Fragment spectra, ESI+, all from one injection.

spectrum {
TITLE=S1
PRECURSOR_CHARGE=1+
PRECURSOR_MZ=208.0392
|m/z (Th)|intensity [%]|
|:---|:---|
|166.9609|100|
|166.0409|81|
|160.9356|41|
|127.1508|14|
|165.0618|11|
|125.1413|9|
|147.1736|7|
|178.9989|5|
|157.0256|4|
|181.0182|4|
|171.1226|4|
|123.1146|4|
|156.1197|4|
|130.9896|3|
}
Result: Likely inorganic or metal-containing ion. This scan alone may not settle the call. (p = 0.71). Retention 16.1 min.

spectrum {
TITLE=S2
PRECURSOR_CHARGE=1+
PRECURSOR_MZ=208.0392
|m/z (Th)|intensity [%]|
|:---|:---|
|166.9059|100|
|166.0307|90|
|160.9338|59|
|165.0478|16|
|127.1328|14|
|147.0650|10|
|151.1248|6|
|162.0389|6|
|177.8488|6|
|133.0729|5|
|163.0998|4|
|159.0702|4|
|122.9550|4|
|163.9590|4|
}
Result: Likely inorganic or metal-containing ion. This scan alone may not settle the call. (p = 0.78). Retention 15.9 min.

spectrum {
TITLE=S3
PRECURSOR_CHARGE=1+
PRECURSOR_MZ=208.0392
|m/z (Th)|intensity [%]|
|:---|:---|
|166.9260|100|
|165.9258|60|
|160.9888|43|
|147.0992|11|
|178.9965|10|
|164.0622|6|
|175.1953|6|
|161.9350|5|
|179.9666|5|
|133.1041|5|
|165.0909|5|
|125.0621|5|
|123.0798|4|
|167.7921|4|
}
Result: Likely inorganic or metal-containing ion. This scan alone may not settle the call. (p = 0.78). Retention 16.0 min.

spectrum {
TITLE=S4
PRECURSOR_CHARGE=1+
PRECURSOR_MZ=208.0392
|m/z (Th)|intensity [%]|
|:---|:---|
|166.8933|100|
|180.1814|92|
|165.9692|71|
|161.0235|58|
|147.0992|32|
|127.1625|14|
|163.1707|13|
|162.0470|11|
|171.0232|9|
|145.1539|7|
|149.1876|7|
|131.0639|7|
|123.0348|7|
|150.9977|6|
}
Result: Likely inorganic or metal-containing ion. This scan alone may not settle the call. (p = 0.74). Retention 16.2 min.

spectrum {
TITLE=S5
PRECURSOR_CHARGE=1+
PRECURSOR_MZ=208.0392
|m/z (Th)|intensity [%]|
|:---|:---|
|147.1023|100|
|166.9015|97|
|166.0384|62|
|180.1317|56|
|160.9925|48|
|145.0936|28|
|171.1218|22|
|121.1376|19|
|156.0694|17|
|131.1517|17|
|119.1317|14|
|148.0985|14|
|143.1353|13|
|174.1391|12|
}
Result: Likely inorganic or metal-containing ion. This scan alone may not settle the call. (p = 0.76). Retention 16.2 min.

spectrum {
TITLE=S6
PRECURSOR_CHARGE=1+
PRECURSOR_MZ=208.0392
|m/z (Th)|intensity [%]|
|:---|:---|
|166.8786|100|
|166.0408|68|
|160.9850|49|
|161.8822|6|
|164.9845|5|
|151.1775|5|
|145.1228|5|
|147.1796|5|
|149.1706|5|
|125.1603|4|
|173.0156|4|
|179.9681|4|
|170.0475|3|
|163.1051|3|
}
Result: Likely inorganic or metal-containing ion. This scan alone may not settle the call. (p = 0.73). Retention 16.0 min.

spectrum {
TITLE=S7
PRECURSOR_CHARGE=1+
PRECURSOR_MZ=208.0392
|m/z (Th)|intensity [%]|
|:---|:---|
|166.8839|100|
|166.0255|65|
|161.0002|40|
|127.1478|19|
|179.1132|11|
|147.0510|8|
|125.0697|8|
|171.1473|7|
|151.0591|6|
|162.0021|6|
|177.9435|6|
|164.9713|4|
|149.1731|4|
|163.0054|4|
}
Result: Likely inorganic or metal-containing ion. This scan alone may not settle the call. (p = 0.74). Retention 16.0 min.

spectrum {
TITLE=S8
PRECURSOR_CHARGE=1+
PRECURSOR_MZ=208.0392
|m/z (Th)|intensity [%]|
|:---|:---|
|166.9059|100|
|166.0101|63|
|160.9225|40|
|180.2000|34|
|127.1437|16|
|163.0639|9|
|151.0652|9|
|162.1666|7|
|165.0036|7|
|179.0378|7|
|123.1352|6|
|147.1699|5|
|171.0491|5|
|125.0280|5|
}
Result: Likely inorganic or metal-containing ion. This scan alone may not settle the call. (p = 0.76). Retention 16.1 min.

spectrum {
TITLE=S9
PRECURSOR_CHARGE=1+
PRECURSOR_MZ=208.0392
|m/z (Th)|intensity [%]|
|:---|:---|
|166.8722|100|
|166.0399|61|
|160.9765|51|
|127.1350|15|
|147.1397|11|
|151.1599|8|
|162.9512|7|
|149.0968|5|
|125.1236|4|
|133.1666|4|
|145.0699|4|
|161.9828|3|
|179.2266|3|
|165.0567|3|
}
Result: Likely inorganic or metal-containing ion. This scan alone may not settle the call. (p = 0.78). Retention 16.0 min.

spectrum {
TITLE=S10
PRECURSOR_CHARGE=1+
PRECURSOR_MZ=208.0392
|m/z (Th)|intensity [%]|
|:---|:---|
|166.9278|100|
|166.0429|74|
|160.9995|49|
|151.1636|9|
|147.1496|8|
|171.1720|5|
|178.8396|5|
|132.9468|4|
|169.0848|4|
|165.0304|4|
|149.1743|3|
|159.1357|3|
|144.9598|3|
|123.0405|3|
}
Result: Likely inorganic or metal-containing ion. This scan alone may not settle the call. (p = 0.78). Retention 16.0 min.

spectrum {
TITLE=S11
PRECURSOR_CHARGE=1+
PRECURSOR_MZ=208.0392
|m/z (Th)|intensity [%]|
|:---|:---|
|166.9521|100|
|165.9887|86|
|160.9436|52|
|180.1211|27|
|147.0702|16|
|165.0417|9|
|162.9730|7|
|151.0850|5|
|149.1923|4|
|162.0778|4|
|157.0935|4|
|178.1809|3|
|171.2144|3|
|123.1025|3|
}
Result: Likely inorganic or metal-containing ion. This scan alone may not settle the call. (p = 0.78). Retention 16.1 min.

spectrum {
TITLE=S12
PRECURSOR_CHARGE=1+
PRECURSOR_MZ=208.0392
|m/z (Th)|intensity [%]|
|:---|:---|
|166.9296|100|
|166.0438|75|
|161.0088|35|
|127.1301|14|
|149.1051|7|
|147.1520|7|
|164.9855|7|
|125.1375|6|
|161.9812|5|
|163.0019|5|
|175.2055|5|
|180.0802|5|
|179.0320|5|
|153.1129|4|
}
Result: Likely inorganic or metal-containing ion. This scan alone may not settle the call. (p = 0.75). Retention 16.1 min.

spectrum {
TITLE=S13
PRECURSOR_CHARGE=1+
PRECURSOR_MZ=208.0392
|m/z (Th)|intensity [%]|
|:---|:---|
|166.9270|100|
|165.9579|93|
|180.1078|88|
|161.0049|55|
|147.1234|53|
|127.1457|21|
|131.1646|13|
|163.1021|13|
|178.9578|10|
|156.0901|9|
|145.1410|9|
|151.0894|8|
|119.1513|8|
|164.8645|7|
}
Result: Likely inorganic or metal-containing ion. This scan alone may not settle the call. (p = 0.74). Retention 16.2 min.

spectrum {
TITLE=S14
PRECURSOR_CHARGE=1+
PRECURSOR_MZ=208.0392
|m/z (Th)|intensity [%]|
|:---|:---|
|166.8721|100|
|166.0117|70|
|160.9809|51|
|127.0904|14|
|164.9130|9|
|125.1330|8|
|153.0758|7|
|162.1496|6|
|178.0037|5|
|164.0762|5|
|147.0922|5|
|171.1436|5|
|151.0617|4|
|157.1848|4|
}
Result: Likely inorganic or metal-containing ion. This scan alone may not settle the call. (p = 0.78). Retention 16.1 min.

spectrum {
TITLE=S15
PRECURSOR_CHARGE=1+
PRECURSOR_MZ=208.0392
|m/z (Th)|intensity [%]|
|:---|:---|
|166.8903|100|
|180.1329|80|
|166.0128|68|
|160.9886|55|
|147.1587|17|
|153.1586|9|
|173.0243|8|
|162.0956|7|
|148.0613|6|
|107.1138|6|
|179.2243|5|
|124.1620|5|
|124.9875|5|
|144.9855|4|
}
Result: Likely inorganic or metal-containing ion. This scan alone may not settle the call. (p = 0.76). Retention 16.1 min.

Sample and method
Organism: Thalassiosira pseudonana
MS platform: Thermo Scientific LTQ FT Ultra
Extract: 90:10 water:acetonitrile
Method: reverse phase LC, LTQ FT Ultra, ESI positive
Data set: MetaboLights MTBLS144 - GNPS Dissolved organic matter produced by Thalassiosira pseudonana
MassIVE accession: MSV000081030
